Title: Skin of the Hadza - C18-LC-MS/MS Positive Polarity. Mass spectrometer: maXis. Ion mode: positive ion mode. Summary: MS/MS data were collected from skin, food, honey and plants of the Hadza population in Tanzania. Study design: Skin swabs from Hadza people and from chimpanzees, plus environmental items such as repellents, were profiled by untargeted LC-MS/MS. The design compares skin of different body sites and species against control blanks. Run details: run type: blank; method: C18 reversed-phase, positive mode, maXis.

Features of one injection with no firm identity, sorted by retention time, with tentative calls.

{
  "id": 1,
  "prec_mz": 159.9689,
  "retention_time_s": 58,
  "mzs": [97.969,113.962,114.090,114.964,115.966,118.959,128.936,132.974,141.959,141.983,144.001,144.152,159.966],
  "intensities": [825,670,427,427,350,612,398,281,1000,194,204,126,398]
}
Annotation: Reads as inorganic or metal-containing ion. A better scan would help confirm this.

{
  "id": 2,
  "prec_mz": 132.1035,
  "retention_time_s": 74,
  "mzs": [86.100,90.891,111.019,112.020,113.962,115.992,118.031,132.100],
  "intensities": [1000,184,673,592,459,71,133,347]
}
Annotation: Tentative composition C6H14NO2+. A better scan would help confirm this. Much of the strong signal is not assigned to this ion.

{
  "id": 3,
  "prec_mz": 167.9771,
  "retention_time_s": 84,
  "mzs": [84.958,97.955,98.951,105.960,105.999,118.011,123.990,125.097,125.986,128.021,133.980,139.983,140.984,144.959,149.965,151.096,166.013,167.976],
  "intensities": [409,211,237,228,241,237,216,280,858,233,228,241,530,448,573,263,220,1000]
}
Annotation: Precursor loses CO to 139.983.

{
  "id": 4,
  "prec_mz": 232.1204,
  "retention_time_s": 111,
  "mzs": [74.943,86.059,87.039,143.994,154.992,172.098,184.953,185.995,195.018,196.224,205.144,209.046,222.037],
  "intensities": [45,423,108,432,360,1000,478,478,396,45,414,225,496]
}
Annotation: Tentative composition C10H18NO5+. A better scan would help confirm this. Much of the strong signal is not assigned to this ion.

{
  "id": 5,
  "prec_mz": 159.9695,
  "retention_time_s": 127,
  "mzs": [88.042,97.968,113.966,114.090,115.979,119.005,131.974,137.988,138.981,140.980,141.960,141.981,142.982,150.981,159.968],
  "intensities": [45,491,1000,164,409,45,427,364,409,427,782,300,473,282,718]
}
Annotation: Reads as inorganic or metal-containing ion. A better scan would help confirm this.

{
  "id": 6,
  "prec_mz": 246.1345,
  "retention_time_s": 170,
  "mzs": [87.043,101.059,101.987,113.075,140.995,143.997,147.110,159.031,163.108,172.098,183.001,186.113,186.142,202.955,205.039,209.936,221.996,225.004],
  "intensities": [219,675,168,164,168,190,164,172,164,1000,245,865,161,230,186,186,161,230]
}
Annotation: C11H20NO5+; most likely C11H19NO5 as [M+H]+. No structure assigned. Much of the strong signal is not assigned to this ion.

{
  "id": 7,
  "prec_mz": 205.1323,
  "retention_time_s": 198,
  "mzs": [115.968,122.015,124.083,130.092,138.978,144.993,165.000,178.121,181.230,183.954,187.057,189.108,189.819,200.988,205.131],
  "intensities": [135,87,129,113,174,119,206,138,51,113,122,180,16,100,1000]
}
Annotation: Composition C10H18N2NaO+; not identified further. Another ion of the same compound would help confirm this.

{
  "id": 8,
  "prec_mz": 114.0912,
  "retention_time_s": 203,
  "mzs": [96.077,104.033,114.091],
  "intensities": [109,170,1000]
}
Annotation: Tentative composition C6H12NO+. A better scan would help confirm this.

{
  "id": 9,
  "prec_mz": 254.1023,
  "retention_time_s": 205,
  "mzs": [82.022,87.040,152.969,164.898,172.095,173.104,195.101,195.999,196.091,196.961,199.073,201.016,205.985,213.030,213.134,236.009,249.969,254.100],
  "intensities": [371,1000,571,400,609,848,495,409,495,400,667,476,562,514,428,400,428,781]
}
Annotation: Tentative composition C10H17NNaO5+. Another ion of the same compound would help confirm this. Much of the strong signal is not assigned to this ion.

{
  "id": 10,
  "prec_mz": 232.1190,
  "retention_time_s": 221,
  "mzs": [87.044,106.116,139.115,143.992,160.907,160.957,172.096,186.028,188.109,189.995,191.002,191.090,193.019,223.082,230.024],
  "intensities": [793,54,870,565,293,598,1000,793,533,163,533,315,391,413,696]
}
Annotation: Tentative composition C10H18NO5+. Much of the strong signal is not assigned to this ion.

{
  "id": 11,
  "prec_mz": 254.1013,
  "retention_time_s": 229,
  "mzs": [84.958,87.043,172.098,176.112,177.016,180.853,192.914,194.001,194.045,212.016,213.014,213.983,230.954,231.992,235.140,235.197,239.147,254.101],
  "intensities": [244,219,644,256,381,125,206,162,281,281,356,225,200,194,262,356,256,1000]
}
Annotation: Tentative composition C10H17NNaO5+. Another ion of the same compound would help confirm this. Much of the strong signal is not assigned to this ion.

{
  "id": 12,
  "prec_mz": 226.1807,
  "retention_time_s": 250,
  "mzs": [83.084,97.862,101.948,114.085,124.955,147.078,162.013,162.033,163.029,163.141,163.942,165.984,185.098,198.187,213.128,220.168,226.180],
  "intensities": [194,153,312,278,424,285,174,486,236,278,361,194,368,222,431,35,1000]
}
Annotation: Composition C13H24NO2+; not identified further. A better scan would help confirm this. Much of the strong signal is not assigned to this ion.

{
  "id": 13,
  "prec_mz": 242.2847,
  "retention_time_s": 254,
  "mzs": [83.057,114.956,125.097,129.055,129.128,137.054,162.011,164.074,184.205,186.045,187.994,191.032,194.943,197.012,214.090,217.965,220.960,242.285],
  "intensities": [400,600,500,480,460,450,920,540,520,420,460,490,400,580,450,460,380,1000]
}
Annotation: Tentative composition C16H36N+. Much of the strong signal is not assigned to this ion.

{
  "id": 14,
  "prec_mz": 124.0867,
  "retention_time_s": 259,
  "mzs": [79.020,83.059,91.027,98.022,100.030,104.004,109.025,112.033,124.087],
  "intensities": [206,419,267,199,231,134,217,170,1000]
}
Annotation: Tentative composition C6H10N3+. A better scan would help confirm this.

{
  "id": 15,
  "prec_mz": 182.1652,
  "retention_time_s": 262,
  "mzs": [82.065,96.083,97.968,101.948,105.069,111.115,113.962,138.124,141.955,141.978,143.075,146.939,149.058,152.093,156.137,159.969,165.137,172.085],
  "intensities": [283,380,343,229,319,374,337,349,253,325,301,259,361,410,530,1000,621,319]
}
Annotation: Tentative composition C10H20N3+. A better scan would help confirm this. Much of the strong signal is not assigned to this ion.
